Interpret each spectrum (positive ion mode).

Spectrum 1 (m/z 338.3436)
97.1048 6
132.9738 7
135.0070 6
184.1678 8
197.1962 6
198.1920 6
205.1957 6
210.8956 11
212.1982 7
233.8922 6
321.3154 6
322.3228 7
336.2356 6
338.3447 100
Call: Ion formula probably C22H44NO+. A better scan would help confirm this. Retention 552 s.

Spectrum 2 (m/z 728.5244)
86.0954 4
125.0013 4 C2H6O4P+
146.9842 8 C4H4O4P+
184.0751 100 C5H15NO4P+
185.0784 7
521.4602 3
543.4338 4
544.4379 2
667.4306 4
668.4279 3
726.5065 27
728.5223 47 C40H75NO8P+ precursor
Call: Likely formula C40H74NO8P ([M+H]+, ion C40H75NO8P+). Class: Glycerophospholipids. Retention 619 s.

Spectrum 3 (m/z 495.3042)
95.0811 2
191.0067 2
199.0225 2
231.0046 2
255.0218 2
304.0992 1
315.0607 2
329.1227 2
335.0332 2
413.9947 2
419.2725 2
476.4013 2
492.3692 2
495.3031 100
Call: Ion formula probably C29H45NaO3P+. This ion alone may not settle the call. Retention 555 s.

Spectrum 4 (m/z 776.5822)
87.0456 4
125.0014 4 C2H6O4P+
168.0608 3
184.0746 100 C5H15NO4P+
185.0769 5
204.0863 3
264.2665 4
274.0943 9
366.1472 7 C18H25NO5P+
591.5403 3
605.5413 4
759.5647 4
774.5651 5
776.5736 14
Call: Likely formula C42H82NO9P ([M+H]+, ion C42H83NO9P+). Retention 551 s.

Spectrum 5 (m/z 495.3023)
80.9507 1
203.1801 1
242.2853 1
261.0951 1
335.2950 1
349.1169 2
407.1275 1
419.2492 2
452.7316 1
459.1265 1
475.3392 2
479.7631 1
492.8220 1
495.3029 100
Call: The ion is C29H45NaO3P+. This ion alone may not settle the call. Retention 554 s.

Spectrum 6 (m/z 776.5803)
184.0748 100 C5H15NO4P+
185.0794 11
195.0068 4
204.0836 4
244.1675 3
264.2720 5 C18H34N+
274.0916 4
291.2148 3
578.5250 3
591.5357 4
631.5612 3
759.5723 3
774.6116 3
776.5773 24 C42H83NO9P+ precursor
Call: Probably PC 34:1;O, C42H82NO9P, as [M+H]+. Retention 571 s.

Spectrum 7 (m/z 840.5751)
184.0765 78 C12H10NO+
341.3120 29
651.5372 39
652.5340 46
653.5493 48
654.5527 25
655.5654 100
656.5722 63 C39H79NO4P+
657.5737 27
836.6292 15
837.5455 19
838.5554 46
838.6295 18
840.5757 64 C46H83NO10P+ precursor
Call: Likely formula C46H82NO10P ([M+H]+, ion C46H83NO10P+). Class: Glycerophospholipids. Retention 562 s.

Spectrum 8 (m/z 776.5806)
124.9991 7
175.1329 8 C9H19O3+
184.0746 100 C5H15NO4P+
185.0773 11
233.1796 4
273.1907 3
633.5830 4 C41H77O4+
758.5654 8
759.5755 4
773.6310 3
774.5270 6
774.5634 9
774.6056 8
776.5811 33 C42H83NO9P+ precursor
Call: Likely formula C42H82NO9P ([M+H]+, ion C42H83NO9P+). Class: Glycerophospholipids. Retention 576 s.

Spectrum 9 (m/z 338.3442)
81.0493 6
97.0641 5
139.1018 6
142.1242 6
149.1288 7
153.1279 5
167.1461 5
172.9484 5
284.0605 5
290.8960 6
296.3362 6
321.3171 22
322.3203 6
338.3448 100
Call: Ion formula probably C22H44NO+. A better scan would help confirm this. Retention 550 s.

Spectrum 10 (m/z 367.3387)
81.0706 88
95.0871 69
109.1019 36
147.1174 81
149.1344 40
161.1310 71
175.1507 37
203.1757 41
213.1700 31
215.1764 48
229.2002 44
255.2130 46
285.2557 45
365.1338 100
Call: Small ions: 149.1344 C11H17+, 147.1174 C11H15+, 109.1019 C8H13+, 95.0871 C7H11+, 81.0706 C6H9+. No confident formula. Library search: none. Retention 616 s.

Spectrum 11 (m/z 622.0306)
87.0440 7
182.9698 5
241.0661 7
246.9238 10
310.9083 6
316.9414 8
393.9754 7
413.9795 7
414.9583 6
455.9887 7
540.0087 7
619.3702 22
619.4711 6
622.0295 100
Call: Small ions: 87.0440 C4H7O2+. No confident formula. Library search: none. Retention 592 s.

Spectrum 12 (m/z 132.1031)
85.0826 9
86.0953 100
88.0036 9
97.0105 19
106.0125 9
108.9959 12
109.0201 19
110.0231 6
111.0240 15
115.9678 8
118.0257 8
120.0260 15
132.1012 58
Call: The ion is C6H14NO2+. Retention 576 s.

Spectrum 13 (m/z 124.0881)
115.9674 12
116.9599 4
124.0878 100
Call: Ion formula probably C6H10N3+. A better scan would help confirm this. Retention 550 s.

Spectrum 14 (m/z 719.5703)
87.0440 6 C4H7O2+
125.0029 4
184.0749 100 C5H15NO4P+
185.0791 7
197.0482 3
200.1233 3
262.2570 2
556.5140 3
719.5713 31 C39H80N2O7P+ precursor
Call: Likely formula C39H79N2O7P ([M+H]+, ion C39H80N2O7P+). Retention 588 s.

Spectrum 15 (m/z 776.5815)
117.0906 3
125.0017 5 C2H6O4P+
175.1372 3
184.0745 100 C5H15NO4P+
185.0789 4
186.0760 4
366.1373 4
693.9835 2
758.5623 6
772.4289 2
773.5525 3
774.5422 3
774.5761 2
776.5802 32 C42H83NO9P+ precursor
Call: Tentatively the lipid PC 34:1;O (C42H82NO9P, [M+H]+). Retention 570 s.

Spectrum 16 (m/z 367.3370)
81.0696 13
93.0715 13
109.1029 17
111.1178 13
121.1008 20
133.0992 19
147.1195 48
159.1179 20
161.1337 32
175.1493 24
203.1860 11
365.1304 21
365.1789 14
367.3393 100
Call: Ion formula probably C27H43+. Retention 617 s.

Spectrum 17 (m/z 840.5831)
117.0691 10
125.0005 7 C2H6O4P+
184.0753 77
651.5321 22
652.5314 20
653.5491 38
654.5430 10
655.5676 100 C43H75O4+
656.5688 52
657.5714 11
837.5660 9
838.5537 12
838.6205 12
840.5751 19 C46H83NO10P+ precursor
Call: Tentatively the lipid PS 40:4 (C46H82NO10P, [M+H]+). A better scan would help confirm this. Retention 572 s.

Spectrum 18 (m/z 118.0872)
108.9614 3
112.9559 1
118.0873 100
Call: Ion formula probably C5H12NO2+. A better scan would help confirm this. Retention 556 s.

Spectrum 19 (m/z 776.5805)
167.0341 3
184.0751 100 C5H15NO4P+
185.0739 5
195.0098 3
204.0906 4
215.1432 3
264.2649 5
274.0965 4
366.1440 4
758.5607 5
759.5784 3
773.6245 5
774.5617 9
776.5803 27 C42H83NO9P+ precursor
Call: Tentatively the lipid PC 34:1;O (C42H82NO9P, [M+H]+). Retention 558 s.

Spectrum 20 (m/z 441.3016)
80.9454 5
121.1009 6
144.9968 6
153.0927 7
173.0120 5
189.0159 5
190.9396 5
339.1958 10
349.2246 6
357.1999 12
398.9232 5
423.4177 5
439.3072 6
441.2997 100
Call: Ion formula probably C26H42NaO4+. This ion alone may not settle the call. Retention 601 s.

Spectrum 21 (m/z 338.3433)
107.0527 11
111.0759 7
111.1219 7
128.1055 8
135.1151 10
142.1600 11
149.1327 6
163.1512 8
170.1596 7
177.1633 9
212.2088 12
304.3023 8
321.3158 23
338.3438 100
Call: Likely formula C22H43NO ([M+H]+, ion C22H44NO+). Retention 551 s.

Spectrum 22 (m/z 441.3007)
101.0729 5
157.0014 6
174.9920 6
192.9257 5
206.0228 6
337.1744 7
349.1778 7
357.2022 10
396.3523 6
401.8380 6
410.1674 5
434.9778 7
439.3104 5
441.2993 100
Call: Ion formula probably C26H42NaO4+. This ion alone may not settle the call. Retention 609 s.

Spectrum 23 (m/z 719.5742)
87.0445 3
125.0009 10 C2H6O4P+
184.0753 100
184.8913 3
185.0797 13
274.0963 4
338.1113 3
501.2191 3
518.4910 4
556.5264 4
557.5243 3
578.5345 3
579.5328 4
719.5749 28 C39H80N2O7P+ precursor
Call: Likely formula C39H79N2O7P ([M+H]+, ion C39H80N2O7P+). Retention 585 s.

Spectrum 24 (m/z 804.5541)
117.0930 2
125.0017 3
146.9844 3
184.0746 100 C5H15NO4P+
185.0791 7
244.1723 3
305.9818 9
415.3263 3
618.4551 3
751.5303 4
800.4130 7
801.4189 7
801.5316 4
804.5557 37 C46H79NO8P+ precursor
Call: Probably PC 38:7, C46H78NO8P, as [M+H]+. Retention 608 s.

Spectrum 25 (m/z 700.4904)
86.0975 7 C5H12N+
87.0439 7 C4H7O2+
146.9836 33 C2H5NaO4P+
164.9944 6
184.0752 27
495.4419 17
496.4478 6
517.4243 17
518.4265 9
641.4126 23
642.4197 8
698.4496 11
698.9487 11
700.4896 100 C36H72NNaO8P+ precursor
Call: Probably PC 28:0, C36H72NO8P, as [M+Na]+. Retention 603 s.

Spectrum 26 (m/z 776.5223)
146.9805 41
184.0771 74 C12H10NO+
385.2766 16 C25H37O3+
571.4749 15 C37H63O4+
593.4566 40
594.4492 14
635.5071 17 C42H67O4+
717.4465 18
718.4503 17 C40H65NO8P+ loss of C4H10
726.5070 8 C40H73NO8P+ loss of C4H2
772.5320 10
773.5204 12
774.6367 9
776.5202 100 C44H75NO8P+ precursor
Call: Ion formula probably C44H75NO8P+. Retention 621 s.

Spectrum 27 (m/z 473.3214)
83.0910 7
133.1051 6
249.0695 35
250.0774 8
280.9796 7
305.1314 61 C17H22O3P+
306.1390 11
361.1959 100 C21H30O3P+
362.2085 20
417.2563 50 C25H38O3P+ loss of C4H8
418.2668 8
470.2552 6
471.3351 28
473.3186 93 C29H46O3P+ precursor
Call: Likely formula C29H45O3P ([M+H]+, ion C29H46O3P+). Class: Benzene and substituted derivatives. Retention 554 s.
Structure candidates for C29H45O3P [M+H]+, most likely first: CC(C)(C)c1ccc(OP(C)(=O)Oc2ccc(C(C)(C)C)cc2C(C)(C)C)c(C(C)(C)C)c1 (25%) | bis(2,4-ditert-butylphenyl) methyl phosphite, COP(Oc1ccc(C(C)(C)C)cc1C(C)(C)C)Oc1ccc(C(C)(C)C)cc1C(C)(C)C (14%) | Cc1cc(C(C)(C)C)c(OP(O)Oc2ccc(C(C)(C)C)cc2C(C)(C)C)c(C(C)(C)C)c1 (11%) | other (50%)

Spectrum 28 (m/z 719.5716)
124.9981 6 C4HN2O3+
184.0744 100 C5H15NO4P+
185.0824 9 C9H13O4+
274.0962 4
282.2474 4
557.5274 3
577.5118 2
716.5243 3
719.5704 31 C39H80N2O7P+ precursor
Call: Likely formula C39H79N2O7P ([M+H]+, ion C39H80N2O7P+). Retention 586 s.

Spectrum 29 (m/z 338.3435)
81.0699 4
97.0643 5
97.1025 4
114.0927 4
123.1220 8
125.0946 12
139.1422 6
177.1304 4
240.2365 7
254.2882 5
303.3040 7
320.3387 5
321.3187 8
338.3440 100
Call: Likely formula C22H43NO ([M+H]+, ion C22H44NO+). Retention 549 s.

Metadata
Organism or sample type: Mus musculus
Acquired on: Bruker impact HD (Q-TOF)
Preparation in this study: Untargeted LC-MS/MS on a Bruker impact HD Q-TOF of extracts from maternal and fetal tissues, serum, urine, feces and cecal content.
Material: fetal brain
Time: embryonic day 17.5
Title: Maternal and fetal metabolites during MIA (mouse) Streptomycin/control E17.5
